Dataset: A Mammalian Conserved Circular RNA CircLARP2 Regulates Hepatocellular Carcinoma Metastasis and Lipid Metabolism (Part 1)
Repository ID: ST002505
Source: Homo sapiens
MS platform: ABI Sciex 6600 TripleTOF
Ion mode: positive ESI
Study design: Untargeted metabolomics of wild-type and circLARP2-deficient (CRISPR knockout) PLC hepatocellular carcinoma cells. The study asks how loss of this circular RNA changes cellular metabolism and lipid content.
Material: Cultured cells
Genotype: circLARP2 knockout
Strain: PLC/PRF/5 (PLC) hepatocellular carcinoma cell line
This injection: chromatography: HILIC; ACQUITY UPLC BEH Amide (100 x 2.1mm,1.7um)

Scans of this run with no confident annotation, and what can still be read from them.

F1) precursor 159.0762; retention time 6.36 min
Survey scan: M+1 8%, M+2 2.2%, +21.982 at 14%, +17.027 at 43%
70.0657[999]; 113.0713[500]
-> Ion C6H11N2O3+, likely [M+H]+ of C6H10N2O3; structure open. (p = 0.99).
Fragment ions: 113.0713 = C5H9N2O+ loss of CH2O2 | 70.0657 = C4H8N+ loss of C2H3NO3
Chance of each structure for C6H10N2O3 [M+H]+: 6-methyl-2-oxo-1,3-diazinane-4-carboxylic acid, CC1CC(C(=O)O)NC(=O)N1 6% | 2-oxo-1,3-diazepane-4-carboxylic acid, O=C1NCCCC(C(=O)O)N1 4% | none of these 90%

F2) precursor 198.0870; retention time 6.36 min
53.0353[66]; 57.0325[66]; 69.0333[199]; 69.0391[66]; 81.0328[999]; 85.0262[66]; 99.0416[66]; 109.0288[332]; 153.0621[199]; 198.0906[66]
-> Ranked ion formulas (unconfirmed): C8H12N3O3+ 0.79. The first would be C8H11N3O3 as [M+H]+. Assuming C8H12N3O3+: peaks explained: 109.0288 C6H5O2+, 81.0328 C5H5O+, 69.0333 C4H5O+, 57.0325 C3H5O+.

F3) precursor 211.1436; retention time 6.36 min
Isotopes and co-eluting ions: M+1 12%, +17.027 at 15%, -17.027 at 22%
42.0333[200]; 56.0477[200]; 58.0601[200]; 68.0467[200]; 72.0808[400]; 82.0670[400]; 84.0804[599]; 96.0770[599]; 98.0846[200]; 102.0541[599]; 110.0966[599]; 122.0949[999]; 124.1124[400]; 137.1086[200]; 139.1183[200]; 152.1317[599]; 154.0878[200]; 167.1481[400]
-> Best ion formula, uncertain: C11H19N2O2+. (p = 0.65).
Fragment ions: 137.1086 = C8H13N2+ loss of C3H6O2 | 124.1124 = C8H14N+ loss of C3H5NO2 | 122.0949 = C8H12N+ loss of C3H7NO2 | 110.0966 = C7H12N+ loss of C4H7NO2 | 102.0541 = C4H8NO2+ loss of C7H11N | 84.0804 = C5H10N+ loss of C6H9NO2 | 72.0808 = C4H10N+ loss of C7H9NO2 | 42.0333 = C2H4N+ loss of C9H15NO2

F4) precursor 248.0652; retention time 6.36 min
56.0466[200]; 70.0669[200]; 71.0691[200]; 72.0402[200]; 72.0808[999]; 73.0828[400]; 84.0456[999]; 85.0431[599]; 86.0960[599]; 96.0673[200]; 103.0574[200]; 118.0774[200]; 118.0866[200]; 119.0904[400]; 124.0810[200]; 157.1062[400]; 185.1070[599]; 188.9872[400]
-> Best ion formula, uncertain: C7H16NNaO5P+. This ion alone may not settle the call. The spectrum may be mixed.

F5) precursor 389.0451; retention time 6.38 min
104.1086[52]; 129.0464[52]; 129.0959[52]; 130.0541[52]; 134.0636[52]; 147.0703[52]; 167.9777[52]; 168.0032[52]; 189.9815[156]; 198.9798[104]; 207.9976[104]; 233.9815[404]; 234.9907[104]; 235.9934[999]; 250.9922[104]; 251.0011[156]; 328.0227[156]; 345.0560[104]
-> Losses from the precursor: CO2 to 345.0560. Ranked ion formulas (unconfirmed): C14H17N2O7S2+ 0.10; C12H14N4O9P+ 0.08.

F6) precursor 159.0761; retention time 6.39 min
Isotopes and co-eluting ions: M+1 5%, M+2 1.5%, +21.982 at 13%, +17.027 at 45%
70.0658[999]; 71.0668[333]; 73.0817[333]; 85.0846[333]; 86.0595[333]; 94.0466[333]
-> Ion C6H11N2O3+, likely [M+H]+ of C6H10N2O3; structure open. Likely class: Carboxylic acids and derivatives. This scan alone may not settle the call. (p = 0.92).
Fragment ions: 86.0595 = C4H8NO+ loss of C2H3NO2 | 70.0658 = C4H8N+ loss of C2H3NO3

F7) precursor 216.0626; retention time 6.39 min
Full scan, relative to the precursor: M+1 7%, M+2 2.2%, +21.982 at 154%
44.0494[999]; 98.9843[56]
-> Likely glycerol-3-phosphoethanolamine, NCCOP(=O)(O)OCC(O)CO (C5H14NO6P, [M+H]+). (p = 0.77).
Fragment ions: 98.9843 = H4O4P+ loss of C5H11NO2 | 44.0494 = C2H6N+ loss of C3H9O6P
Chance of each structure for C5H14NO6P [M+H]+: glycerol-3-phosphoethanolamine, NCCOP(=O)(O)OCC(O)CO 77% | none of these 23%

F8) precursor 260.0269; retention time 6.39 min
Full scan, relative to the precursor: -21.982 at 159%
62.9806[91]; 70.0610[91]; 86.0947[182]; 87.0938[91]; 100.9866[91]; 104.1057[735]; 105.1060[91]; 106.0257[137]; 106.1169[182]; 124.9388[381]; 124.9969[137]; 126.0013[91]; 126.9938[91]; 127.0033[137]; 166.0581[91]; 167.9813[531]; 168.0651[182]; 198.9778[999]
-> No annotation.

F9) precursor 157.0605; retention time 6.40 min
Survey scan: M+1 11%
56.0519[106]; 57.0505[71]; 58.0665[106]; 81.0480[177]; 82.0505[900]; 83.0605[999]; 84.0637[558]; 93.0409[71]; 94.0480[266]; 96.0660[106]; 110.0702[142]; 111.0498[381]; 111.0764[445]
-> Best ion formula, uncertain: C6H9N2O3+. The call may need more than this one scan. Some main peaks are unassigned, so the spectrum may be mixed.

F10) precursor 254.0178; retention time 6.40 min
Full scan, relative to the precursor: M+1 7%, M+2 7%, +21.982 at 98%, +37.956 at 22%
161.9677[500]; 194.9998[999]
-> Composition C5H14KNO6P+; not identified further. This ion alone may not settle the call. Some main peaks are unassigned, so the spectrum may be mixed.

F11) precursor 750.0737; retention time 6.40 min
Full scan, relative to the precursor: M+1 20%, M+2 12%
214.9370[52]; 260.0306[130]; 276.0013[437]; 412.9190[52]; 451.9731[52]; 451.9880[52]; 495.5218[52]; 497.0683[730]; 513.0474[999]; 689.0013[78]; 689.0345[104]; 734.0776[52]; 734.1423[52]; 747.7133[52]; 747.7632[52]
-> Ranked ion formulas (unconfirmed): C30H25NO20P+ 0.21.

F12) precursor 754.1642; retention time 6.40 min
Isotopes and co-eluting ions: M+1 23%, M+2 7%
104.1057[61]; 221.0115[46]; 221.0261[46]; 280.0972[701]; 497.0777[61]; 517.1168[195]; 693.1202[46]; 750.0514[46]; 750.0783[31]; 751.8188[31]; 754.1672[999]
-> Small ions: 104.1057 C5H14NO+. Ranked ion formulas (unconfirmed): C28H36NO23+ 0.22.

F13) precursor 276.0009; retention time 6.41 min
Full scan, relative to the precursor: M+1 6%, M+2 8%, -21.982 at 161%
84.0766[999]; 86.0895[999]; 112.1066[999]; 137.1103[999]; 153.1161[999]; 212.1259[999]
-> Composition C5H13KNNaO6P+; not identified further. This ion alone may not settle the call. Some main peaks are unassigned, so the spectrum may be mixed.

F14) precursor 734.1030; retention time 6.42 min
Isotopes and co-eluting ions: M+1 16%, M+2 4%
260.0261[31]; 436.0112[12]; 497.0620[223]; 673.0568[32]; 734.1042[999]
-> Ranked ion formulas (unconfirmed): C38H25NO13P+ 0.21.

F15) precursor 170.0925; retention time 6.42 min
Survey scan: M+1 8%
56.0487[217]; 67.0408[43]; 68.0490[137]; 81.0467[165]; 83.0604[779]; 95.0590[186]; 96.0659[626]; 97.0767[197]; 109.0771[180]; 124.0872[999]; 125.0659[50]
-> Likely 1-Methyl-L-histidine, Cn1cnc(CC(N)C(=O)O)c1 (C7H11N3O2, [M+H]+). (p = 0.87).
Fragment ions: 124.0872 = C6H10N3+ loss of CH2O2 | 109.0771 = C6H9N2+ loss of CH3NO2 | 97.0767 = C5H9N2+ (piece *Cc1cn(C)cn1) | 95.0590 = C5H7N2+ (piece *Cc1cn(C)cn1) | 83.0604 = C4H7N2+ (piece *c1cn(C)cn1) | 68.0490 = C4H6N+ loss of C3H6N2O2 | 56.0487 = C3H6N+ loss of C4H6N2O2
Chance of each structure for C7H11N3O2 [M+H]+: 1-Methyl-L-histidine, Cn1cnc(CC(N)C(=O)O)c1 87% | none of these 13%
